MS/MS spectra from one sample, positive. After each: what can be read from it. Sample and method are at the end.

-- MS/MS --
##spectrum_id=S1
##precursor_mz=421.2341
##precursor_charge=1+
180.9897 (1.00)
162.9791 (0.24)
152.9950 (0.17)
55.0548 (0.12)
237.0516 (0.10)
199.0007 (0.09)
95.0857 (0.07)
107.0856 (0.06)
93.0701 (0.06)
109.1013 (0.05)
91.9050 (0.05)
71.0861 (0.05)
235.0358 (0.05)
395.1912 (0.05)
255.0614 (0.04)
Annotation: Small ions: 109.1013 C8H13+, 107.0856 C8H11+, 95.0857 C7H11+, 93.0701 C7H9+. Formula candidates: C18H39NaO7P+ (score 0.20, explains 64%). Observed at 5.0 min.

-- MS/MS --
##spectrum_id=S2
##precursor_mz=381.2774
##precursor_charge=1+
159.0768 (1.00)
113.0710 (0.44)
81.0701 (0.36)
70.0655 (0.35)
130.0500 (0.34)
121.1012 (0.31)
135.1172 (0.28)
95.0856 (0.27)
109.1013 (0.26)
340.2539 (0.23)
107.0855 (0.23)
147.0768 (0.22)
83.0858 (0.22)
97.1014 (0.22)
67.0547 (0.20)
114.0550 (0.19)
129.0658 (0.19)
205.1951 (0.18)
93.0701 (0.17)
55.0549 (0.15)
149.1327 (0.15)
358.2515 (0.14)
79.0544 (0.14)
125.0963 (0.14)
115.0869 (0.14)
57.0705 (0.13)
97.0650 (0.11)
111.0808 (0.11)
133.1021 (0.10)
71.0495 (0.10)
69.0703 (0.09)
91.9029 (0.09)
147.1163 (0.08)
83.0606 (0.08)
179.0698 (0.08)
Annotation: Small ions: 159.0768 C6H11N2O3+, 149.1327 C11H17+, 147.0768 C5H11N2O3+, 135.1172 C10H15+, 130.0500 C5H8NO3+, 129.0658 C5H9N2O2+, 125.0963 C8H13O+, 121.1012 C9H13+, 115.0869 C5H11N2O+, 114.0550 C5H8NO2+, 113.0710 C5H9N2O+, 111.0808 C7H11O+, 109.1013 C8H13+, 107.0855 C8H11+, 97.1014 C7H13+, 97.0650 C6H9O+, 95.0856 C7H11+, 93.0701 C7H9+, 83.0858 C6H11+, 83.0606 C4H7N2+, 81.0701 C6H9+, 79.0544 C6H7+, 71.0495 C4H7O+, 70.0655 C4H8N+, 69.0703 C5H9+, 67.0547 C5H7+, 57.0705 C4H9+. Often a marker: 70.0655 (proline immonium); isomers are possible. Formula candidates: C18H41N2O4S+ (score 0.11, explains 92%). Observed at 5.0 min.

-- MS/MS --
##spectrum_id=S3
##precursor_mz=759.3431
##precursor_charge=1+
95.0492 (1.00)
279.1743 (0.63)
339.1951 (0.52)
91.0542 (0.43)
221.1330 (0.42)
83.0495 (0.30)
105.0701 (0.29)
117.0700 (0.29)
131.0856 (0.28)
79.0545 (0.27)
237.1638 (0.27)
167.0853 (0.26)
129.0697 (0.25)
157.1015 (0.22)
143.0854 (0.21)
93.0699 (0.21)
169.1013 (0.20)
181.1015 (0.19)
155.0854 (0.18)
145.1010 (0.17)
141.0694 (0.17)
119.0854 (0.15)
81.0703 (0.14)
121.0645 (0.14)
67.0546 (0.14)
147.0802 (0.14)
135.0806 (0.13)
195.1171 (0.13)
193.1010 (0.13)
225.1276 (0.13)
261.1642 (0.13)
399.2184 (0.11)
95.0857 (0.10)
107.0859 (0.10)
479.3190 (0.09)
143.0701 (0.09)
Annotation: Best ion formula, uncertain: C36H55O17+. This ion alone may not settle the call. Observed at 4.6 min.
Peak formulas, by exact mass: 67.0546 C5H7+; 79.0545 C6H7+; 81.0703 C6H9+; 83.0495 C5H7O+; 91.0542 C7H7+; 93.0699 C7H9+; 95.0492 C6H7O+; 95.0857 C7H11+; 105.0701 C8H9+; 107.0859 C8H11+; 117.0700 C9H9+; 119.0854 C9H11+; 121.0645 C8H9O+; 129.0697 C10H9+; 131.0856 C10H11+; 135.0806 C9H11O+; 141.0694 C11H9+; 143.0701 C7H11O3+; 143.0854 C11H11+; 145.1010 C11H13+; 147.0802 C10H11O+; 155.0854 C12H11+; 157.1015 C12H13+; 167.0853 C13H11+; 169.1013 C13H13+; 181.1015 C14H13+; 193.1010 C15H13+; 195.1171 C15H15+; 221.1330 C17H17+; 225.1276 C16H17O+; 237.1638 C18H21+; 261.1642 C20H21+; 279.1743 C20H23O+; 339.1951 C22H27O3+

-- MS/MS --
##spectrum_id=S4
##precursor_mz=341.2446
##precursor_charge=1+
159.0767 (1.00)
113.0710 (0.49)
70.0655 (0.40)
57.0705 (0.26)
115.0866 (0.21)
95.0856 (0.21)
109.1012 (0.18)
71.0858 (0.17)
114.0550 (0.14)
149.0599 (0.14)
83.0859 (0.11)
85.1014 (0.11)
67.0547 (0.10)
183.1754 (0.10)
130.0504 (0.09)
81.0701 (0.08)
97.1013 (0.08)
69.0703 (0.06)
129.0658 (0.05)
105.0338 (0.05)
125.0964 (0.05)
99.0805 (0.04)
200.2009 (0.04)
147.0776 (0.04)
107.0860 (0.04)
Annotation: Small ions: 159.0767 C6H11N2O3+, 130.0504 C5H8NO3+, 129.0658 C5H9N2O2+, 115.0866 C5H11N2O+, 114.0550 C5H8NO2+, 113.0710 C5H9N2O+, 109.1012 C8H13+, 97.1013 C7H13+, 95.0856 C7H11+, 85.1014 C6H13+, 83.0859 C6H11+, 81.0701 C6H9+, 71.0858 C5H11+, 70.0655 C4H8N+, 69.0703 C5H9+, 67.0547 C5H7+, 57.0705 C4H9+. Often a marker: 70.0655 (proline immonium); isomers are possible. Formula candidates: C18H33N2O4+ (score 0.16, explains 96%). Observed at 4.5 min.

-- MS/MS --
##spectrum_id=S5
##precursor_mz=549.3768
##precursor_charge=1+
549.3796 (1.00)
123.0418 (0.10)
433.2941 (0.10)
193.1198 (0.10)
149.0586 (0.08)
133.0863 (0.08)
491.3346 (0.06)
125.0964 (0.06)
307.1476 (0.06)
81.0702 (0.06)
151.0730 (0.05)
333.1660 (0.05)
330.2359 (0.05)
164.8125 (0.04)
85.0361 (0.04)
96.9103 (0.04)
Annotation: Best ion formula, uncertain: C30H54NaO7+. This ion alone may not settle the call. Observed at 4.5 min.
Peak formulas, by exact mass: 81.0702 C6H9+; 123.0418 C5H8NaO2+; 125.0964 C8H13O+; 151.0730 C7H12NaO2+; 193.1198 C10H18NaO2+; 433.2941 C24H42NaO5+ loss of C6H12O2; 491.3346 C27H48NaO6+ loss of C3H6O; 549.3796 C30H54NaO7+ precursor

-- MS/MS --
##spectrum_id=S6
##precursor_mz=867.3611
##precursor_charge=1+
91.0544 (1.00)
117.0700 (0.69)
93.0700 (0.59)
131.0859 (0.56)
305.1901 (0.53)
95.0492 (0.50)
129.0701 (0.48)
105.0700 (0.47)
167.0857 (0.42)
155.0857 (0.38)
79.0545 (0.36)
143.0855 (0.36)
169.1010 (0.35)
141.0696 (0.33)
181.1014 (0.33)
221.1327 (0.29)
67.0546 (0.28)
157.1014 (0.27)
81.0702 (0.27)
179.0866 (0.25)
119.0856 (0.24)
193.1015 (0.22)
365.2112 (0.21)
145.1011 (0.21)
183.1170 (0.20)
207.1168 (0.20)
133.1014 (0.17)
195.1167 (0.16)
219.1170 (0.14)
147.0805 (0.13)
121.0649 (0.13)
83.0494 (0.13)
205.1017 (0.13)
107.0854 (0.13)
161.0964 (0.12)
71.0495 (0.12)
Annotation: Small ions: 169.1010 C13H13+, 157.1014 C12H13+, 155.0857 C12H11+, 145.1011 C11H13+, 143.0855 C11H11+, 141.0696 C11H9+, 133.1014 C10H13+, 131.0859 C10H11+, 129.0701 C10H9+, 121.0649 C8H9O+, 119.0856 C9H11+, 117.0700 C9H9+, 107.0854 C8H11+, 105.0700 C8H9+, 95.0492 C6H7O+, 93.0700 C7H9+, 91.0544 C7H7+, 83.0494 C5H7O+, 81.0702 C6H9+, 79.0545 C6H7+, 71.0495 C4H7O+, 67.0546 C5H7+. Often a marker: 91.0544 (benzyl or tropylium); isomers are possible. Observed at 4.7 min.

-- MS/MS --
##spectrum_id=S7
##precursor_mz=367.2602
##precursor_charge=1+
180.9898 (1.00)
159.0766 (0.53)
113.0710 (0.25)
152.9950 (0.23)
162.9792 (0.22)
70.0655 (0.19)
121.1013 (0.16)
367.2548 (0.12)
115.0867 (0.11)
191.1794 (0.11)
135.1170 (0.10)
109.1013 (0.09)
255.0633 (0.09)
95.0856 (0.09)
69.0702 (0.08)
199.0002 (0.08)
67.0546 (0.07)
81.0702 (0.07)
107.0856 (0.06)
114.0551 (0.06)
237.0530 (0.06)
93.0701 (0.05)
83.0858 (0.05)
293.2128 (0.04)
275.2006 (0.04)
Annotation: Small ions: 159.0766 C6H11N2O3+, 135.1170 C10H15+, 121.1013 C9H13+, 115.0867 C5H11N2O+, 114.0551 C5H8NO2+, 113.0710 C5H9N2O+, 109.1013 C8H13+, 107.0856 C8H11+, 95.0856 C7H11+, 93.0701 C7H9+, 81.0702 C6H9+, 70.0655 C4H8N+, 69.0702 C5H9+, 67.0546 C5H7+. Often a marker: 70.0655 (proline immonium); isomers are possible. Observed at 4.7 min.

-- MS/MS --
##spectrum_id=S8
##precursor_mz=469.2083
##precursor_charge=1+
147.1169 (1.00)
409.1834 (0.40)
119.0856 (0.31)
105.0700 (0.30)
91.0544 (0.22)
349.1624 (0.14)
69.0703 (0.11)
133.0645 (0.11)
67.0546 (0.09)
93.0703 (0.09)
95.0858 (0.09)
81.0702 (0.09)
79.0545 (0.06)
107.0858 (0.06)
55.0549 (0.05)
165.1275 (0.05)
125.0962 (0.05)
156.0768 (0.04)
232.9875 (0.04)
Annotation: Small ions: 147.1169 C11H15+, 133.0645 C9H9O+, 119.0856 C9H11+, 107.0858 C8H11+, 105.0700 C8H9+, 95.0858 C7H11+, 93.0703 C7H9+, 91.0544 C7H7+, 81.0702 C6H9+, 79.0545 C6H7+, 69.0703 C5H9+, 67.0546 C5H7+. Often a marker: 91.0544 (benzyl or tropylium); isomers are possible. Observed at 4.4 min.

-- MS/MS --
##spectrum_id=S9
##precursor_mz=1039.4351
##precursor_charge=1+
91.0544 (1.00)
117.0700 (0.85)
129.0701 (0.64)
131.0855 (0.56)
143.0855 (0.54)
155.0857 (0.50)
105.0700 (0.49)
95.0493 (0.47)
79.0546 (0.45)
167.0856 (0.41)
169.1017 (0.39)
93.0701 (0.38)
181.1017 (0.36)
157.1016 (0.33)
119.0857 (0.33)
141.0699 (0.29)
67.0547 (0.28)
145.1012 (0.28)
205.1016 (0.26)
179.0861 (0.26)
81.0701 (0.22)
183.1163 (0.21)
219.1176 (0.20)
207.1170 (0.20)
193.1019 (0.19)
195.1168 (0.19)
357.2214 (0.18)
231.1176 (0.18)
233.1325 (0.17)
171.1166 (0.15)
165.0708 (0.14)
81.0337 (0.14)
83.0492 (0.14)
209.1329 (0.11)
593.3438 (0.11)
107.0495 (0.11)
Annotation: Small ions: 171.1166 C13H15+, 169.1017 C13H13+, 157.1016 C12H13+, 155.0857 C12H11+, 145.1012 C11H13+, 143.0855 C11H11+, 141.0699 C11H9+, 131.0855 C10H11+, 129.0701 C10H9+, 119.0857 C9H11+, 117.0700 C9H9+, 107.0495 C7H7O+, 105.0700 C8H9+, 95.0493 C6H7O+, 93.0701 C7H9+, 91.0544 C7H7+, 83.0492 C5H7O+, 81.0701 C6H9+, 81.0337 C5H5O+, 79.0546 C6H7+, 67.0547 C5H7+. Often a marker: 91.0544 (benzyl or tropylium); isomers are possible. Observed at 4.9 min.

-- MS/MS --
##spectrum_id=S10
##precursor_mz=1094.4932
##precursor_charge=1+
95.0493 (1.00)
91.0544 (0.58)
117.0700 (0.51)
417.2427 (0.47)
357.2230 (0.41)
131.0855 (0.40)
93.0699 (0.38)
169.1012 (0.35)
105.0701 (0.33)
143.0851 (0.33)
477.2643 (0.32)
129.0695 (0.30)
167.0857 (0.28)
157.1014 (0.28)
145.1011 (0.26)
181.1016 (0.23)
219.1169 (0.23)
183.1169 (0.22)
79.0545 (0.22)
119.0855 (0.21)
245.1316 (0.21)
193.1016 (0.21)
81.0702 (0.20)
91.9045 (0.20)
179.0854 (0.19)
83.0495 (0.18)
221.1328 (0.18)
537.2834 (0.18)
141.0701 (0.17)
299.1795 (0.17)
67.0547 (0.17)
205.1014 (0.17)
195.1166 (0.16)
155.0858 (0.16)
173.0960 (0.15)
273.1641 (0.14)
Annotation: Small ions: 169.1012 C13H13+, 157.1014 C12H13+, 155.0858 C12H11+, 145.1011 C11H13+, 141.0701 C11H9+, 131.0855 C10H11+, 129.0695 C10H9+, 119.0855 C9H11+, 117.0700 C9H9+, 105.0701 C8H9+, 95.0493 C6H7O+, 93.0699 C7H9+, 91.0544 C7H7+, 83.0495 C5H7O+, 81.0702 C6H9+, 79.0545 C6H7+, 67.0547 C5H7+. Often a marker: 91.0544 (benzyl or tropylium); isomers are possible. Observed at 4.9 min.

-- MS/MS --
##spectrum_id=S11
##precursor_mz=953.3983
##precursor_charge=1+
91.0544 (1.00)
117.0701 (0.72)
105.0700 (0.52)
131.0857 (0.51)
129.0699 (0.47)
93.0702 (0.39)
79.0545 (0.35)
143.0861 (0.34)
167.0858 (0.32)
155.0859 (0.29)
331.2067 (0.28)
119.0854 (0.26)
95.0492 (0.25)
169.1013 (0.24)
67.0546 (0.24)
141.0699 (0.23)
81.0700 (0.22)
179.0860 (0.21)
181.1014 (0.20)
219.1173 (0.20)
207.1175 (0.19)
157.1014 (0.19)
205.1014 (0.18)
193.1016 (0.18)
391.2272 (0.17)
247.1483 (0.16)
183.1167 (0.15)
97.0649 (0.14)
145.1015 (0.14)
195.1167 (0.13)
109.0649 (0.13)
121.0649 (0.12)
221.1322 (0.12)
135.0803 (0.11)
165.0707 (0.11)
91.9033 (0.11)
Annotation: Small ions: 169.1013 C13H13+, 157.1014 C12H13+, 155.0859 C12H11+, 145.1015 C11H13+, 143.0861 C11H11+, 141.0699 C11H9+, 135.0803 C9H11O+, 131.0857 C10H11+, 129.0699 C10H9+, 121.0649 C8H9O+, 119.0854 C9H11+, 117.0701 C9H9+, 109.0649 C7H9O+, 105.0700 C8H9+, 97.0649 C6H9O+, 95.0492 C6H7O+, 93.0702 C7H9+, 91.0544 C7H7+, 81.0700 C6H9+, 79.0545 C6H7+, 67.0546 C5H7+. Often a marker: 91.0544 (benzyl or tropylium); isomers are possible. Observed at 4.8 min.

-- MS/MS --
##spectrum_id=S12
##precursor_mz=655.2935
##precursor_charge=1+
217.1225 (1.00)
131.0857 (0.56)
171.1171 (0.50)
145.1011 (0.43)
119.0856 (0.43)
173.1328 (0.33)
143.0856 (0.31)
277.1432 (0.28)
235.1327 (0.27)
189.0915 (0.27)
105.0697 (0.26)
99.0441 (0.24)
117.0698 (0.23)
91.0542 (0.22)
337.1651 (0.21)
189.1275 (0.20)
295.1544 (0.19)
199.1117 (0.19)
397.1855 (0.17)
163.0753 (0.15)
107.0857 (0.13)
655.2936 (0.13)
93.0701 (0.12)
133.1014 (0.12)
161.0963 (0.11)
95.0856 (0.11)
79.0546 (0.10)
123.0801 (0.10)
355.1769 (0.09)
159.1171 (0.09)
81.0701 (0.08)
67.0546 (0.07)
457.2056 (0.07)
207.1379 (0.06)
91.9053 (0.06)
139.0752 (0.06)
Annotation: Small ions: 173.1328 C13H17+, 171.1171 C13H15+, 159.1171 C12H15+, 145.1011 C11H13+, 143.0856 C11H11+, 133.1014 C10H13+, 131.0857 C10H11+, 123.0801 C8H11O+, 119.0856 C9H11+, 117.0698 C9H9+, 107.0857 C8H11+, 105.0697 C8H9+, 99.0441 C5H7O2+, 95.0856 C7H11+, 93.0701 C7H9+, 91.0542 C7H7+, 81.0701 C6H9+, 79.0546 C6H7+, 67.0546 C5H7+. Often a marker: 91.0542 (benzyl or tropylium); isomers are possible. Formula candidates: C27H47N2O16+ (score 0.16, explains 100%); C30H48NaO14+ (score 0.13, explains 100%). Observed at 5.0 min.

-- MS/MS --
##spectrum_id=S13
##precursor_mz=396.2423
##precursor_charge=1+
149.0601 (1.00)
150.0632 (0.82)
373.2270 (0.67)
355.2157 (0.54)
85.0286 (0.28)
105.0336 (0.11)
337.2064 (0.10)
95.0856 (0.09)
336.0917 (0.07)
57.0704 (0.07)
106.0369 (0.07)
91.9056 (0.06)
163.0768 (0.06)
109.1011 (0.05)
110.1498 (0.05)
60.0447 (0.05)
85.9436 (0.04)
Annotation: Small ions: 109.1011 C8H13+, 95.0856 C7H11+, 85.0286 C4H5O2+, 57.0704 C4H9+. Observed at 5.1 min.

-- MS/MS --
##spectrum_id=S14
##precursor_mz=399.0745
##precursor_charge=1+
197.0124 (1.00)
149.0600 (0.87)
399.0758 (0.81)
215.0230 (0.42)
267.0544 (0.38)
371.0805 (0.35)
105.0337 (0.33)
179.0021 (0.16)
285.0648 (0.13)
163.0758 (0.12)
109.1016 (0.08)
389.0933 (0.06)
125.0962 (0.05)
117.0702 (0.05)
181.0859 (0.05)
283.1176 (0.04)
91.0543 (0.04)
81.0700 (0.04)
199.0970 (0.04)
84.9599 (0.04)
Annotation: Losses from the precursor: CO to 371.0805. Small ions: 125.0962 C8H13O+, 117.0702 C9H9+, 109.1016 C8H13+. Observed at 4.9 min.

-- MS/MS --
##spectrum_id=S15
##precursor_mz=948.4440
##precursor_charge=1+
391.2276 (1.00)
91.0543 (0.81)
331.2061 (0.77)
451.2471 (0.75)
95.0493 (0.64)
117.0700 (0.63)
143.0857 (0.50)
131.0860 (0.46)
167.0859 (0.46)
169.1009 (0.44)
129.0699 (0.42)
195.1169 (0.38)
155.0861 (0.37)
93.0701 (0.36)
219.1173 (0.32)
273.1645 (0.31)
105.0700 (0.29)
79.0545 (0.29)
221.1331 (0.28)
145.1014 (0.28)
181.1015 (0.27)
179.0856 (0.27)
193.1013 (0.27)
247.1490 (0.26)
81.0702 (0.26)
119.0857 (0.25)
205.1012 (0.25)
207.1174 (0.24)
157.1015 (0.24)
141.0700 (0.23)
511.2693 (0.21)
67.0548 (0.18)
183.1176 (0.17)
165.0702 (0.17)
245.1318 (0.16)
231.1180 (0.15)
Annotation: Small ions: 169.1009 C13H13+, 167.0859 C13H11+, 165.0702 C13H9+, 157.1015 C12H13+, 155.0861 C12H11+, 145.1014 C11H13+, 143.0857 C11H11+, 141.0700 C11H9+, 131.0860 C10H11+, 129.0699 C10H9+, 119.0857 C9H11+, 117.0700 C9H9+, 105.0700 C8H9+, 95.0493 C6H7O+, 93.0701 C7H9+, 91.0543 C7H7+, 81.0702 C6H9+, 79.0545 C6H7+, 67.0548 C5H7+. Often a marker: 91.0543 (benzyl or tropylium); isomers are possible. Observed at 4.8 min.

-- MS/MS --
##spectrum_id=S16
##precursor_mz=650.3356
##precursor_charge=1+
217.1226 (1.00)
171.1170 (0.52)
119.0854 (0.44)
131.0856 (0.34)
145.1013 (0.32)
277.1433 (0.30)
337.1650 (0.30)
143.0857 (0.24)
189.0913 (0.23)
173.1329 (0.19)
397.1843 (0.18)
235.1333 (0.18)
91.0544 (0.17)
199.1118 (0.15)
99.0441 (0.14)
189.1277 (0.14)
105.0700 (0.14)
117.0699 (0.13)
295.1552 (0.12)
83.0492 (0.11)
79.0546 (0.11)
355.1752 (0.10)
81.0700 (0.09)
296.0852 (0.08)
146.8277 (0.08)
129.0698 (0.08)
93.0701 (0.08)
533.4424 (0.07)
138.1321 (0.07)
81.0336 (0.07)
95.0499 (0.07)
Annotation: Formula candidates: C34H52NO9S+ (score 0.62, explains 100%). If C34H52NO9S+: assigned ions: 397.1843 C24H29O3S+, 355.1752 C18H27O7+, 337.1650 C18H25O6+, 295.1552 C16H23O5+, 277.1433 C16H21O4+, 235.1333 C14H19O3+, 217.1226 C14H17O2+, 199.1118 C14H15O+, 189.1277 C13H17O+, 189.0913 C12H13O2+, 173.1329 C13H17+, 171.1170 C13H15+, 145.1013 C11H13+, 143.0857 C11H11+, 131.0856 C10H11+, 129.0698 C10H9+, 119.0854 C9H11+, 117.0699 C9H9+, 105.0700 C8H9+, 99.0441 C5H7O2+, 95.0499 C6H7O+, 93.0701 C7H9+, 91.0544 C7H7+, 83.0492 C5H7O+, 81.0700 C6H9+, 81.0336 C5H5O+, 79.0546 C6H7+. Observed at 5.0 min.

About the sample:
Source: Homo sapiens
Mass spectrometer: Q Exactive
Method: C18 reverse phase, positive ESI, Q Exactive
Extract: ethanol-water (1:1)
Clinical group: Staphylococcus aureus device infection
Material: skin swab
Treatment: bacteriophage therapy with antibiotics
Time: day 31
Study: Bacteriophage
